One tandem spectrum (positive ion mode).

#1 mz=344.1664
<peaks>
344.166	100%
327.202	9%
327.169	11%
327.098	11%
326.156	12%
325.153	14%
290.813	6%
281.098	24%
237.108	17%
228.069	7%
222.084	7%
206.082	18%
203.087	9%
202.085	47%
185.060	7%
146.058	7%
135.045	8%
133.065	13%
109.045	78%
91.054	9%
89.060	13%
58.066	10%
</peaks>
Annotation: Likely formula C20H22FNO3 ([M+H]+, ion C20H23FNO3+). Confidence 0.80. Retention 190 s.
Ranked candidates for C20H22FNO3 [M+H]+: CN(C)CCCC1(c2ccc(F)cc2)OCc2cc(C(=O)O)ccc21 0.21; N-Methylparoxetine, CN1CCC(c2ccc(F)cc2)C(COc2ccc3c(c2)OCO3)C1 0.10; other 0.69
Assigned peaks: 58.066 = C3H8N+; 91.054 = C7H7+; 109.045 = C7H6F+; 185.060 = C12H9O2+ (loss of C8H14FNO); 206.082 = C11H12NO3+ (loss of C9H11F); 237.108 = C17H14F+ (loss of C3H9NO3); 281.098 = C18H14FO2+ (loss of C2H9NO); 326.156 = C20H21FNO2+ (loss of H2O); 344.166 = C20H23FNO3+ (precursor)

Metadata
Organism or sample type: Homo sapiens
Mass spectrometer: Q Exactive
Preparation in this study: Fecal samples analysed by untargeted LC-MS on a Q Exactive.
Material: feces
Clinical group: inflammatory bowel disease
Title: IBD Stool Samples Metabolomics
Tags: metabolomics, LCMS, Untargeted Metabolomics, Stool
